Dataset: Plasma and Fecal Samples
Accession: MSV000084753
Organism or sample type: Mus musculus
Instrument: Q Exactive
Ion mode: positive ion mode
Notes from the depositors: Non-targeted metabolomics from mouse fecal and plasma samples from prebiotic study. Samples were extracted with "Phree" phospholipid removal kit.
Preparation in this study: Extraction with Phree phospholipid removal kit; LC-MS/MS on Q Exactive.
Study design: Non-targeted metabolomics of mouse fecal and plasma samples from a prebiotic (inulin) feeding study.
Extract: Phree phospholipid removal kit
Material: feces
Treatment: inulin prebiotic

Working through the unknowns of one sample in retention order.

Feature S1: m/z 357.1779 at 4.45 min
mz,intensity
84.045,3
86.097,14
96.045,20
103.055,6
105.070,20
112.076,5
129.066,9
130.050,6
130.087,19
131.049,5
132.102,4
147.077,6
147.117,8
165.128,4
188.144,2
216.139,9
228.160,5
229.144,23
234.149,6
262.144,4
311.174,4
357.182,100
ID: By mass alone: 147.117 C11H15+, 147.077 C5H11N2O3+, 132.102 C6H14NO2+, 130.087 C6H12NO2+, 130.050 C5H8NO3+, 129.066 C5H9N2O2+, 112.076 C6H10NO+, 105.070 C8H9+, 103.055 C8H7+, 96.045 C5H6NO+, 86.097 C5H12N+, 84.045 C4H6NO+. Often a marker: 86.097 (leucine or isoleucine immonium); isomers are possible. Candidate ion formulas, none certain: C15H25N4O6+ 0.09.

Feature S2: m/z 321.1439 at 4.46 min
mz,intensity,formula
81.071,1,
84.045,2,
84.082,3,
86.097,4,C5H12N+
93.071,1,
95.086,1,
105.070,1,
106.066,4,
128.050,1,
130.087,1,
134.060,1,
136.076,1,
146.060,100,C9H8NO+
162.055,13,C9H8NO2+
164.071,6,C9H10NO2+
172.040,1,
190.050,9,C10H8NO3+
207.077,1,
257.129,1,
275.139,12,C15H19N2O3+ (CH2O2 lost)
ID: Likely formula C16H20N2O5 ([M+H]+, ion C16H21N2O5+). Class: Carboxylic acids and derivatives.

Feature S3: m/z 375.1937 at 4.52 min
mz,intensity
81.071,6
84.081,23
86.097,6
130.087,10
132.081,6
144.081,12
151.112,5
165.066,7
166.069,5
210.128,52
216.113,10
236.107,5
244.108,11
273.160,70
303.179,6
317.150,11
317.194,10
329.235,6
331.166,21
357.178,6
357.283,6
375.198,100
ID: By mass alone: 151.112 C10H15O+, 144.081 C10H10N+, 132.081 C9H10N+, 130.087 C6H12NO2+, 86.097 C5H12N+, 84.081 C5H10N+, 81.071 C6H9+. Often a marker: 84.081 (lysine or pipecolate immonium); isomers are possible.

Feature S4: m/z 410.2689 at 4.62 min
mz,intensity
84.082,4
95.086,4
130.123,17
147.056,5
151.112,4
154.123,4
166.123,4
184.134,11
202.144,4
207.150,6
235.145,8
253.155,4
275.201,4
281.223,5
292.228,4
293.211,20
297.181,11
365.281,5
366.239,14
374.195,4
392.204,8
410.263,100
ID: By mass alone: 151.112 C10H15O+, 130.123 C7H16NO+, 95.086 C7H11+, 84.082 C5H10N+. Often a marker: 84.082 (lysine or pipecolate immonium); isomers are possible.

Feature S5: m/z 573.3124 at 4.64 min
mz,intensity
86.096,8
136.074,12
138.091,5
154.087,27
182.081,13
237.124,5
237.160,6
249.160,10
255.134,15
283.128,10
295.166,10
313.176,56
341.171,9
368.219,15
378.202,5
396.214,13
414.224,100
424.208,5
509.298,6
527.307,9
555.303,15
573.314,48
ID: Mass differences fit H2O to 555.303. By mass alone: 154.087 C8H12NO2+. Candidate ion formulas, none certain: C26H45N4O10+ 0.33.

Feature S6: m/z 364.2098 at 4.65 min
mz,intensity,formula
81.069,2,
82.072,1,
84.080,1,
86.095,1,
93.069,1,
95.084,1,
98.059,1,
99.079,1,
100.082,1,
116.069,1,
154.084,3,C6H13NNaO2+
233.092,1,
233.114,5,C12H18NaO3+
251.125,11,C12H20NaO4+
274.188,1,
292.199,2,
310.209,1,
318.208,2,
323.137,1,
328.191,1,
346.200,37,C18H29NNaO4+ (H2O lost)
364.211,100,precursor
ID: Likely formula C18H31NO5 ([M+Na]+, ion C18H31NNaO5+). This scan alone may not settle the call.

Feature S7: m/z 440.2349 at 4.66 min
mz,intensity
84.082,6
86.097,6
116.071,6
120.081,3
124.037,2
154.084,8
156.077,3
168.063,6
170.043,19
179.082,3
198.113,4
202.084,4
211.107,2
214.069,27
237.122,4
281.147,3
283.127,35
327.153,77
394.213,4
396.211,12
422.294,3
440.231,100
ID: By mass alone: 116.071 C5H10NO2+, 86.097 C5H12N+, 84.082 C5H10N+.

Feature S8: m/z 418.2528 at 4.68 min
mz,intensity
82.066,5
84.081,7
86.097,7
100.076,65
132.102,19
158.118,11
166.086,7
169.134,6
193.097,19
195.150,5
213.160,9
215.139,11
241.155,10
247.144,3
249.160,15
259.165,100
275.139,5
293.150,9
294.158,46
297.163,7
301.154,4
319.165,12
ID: By mass alone: 158.118 C8H16NO2+, 132.102 C6H14NO2+, 100.076 C5H10NO+, 86.097 C5H12N+, 84.081 C5H10N+, 82.066 C5H8N+.
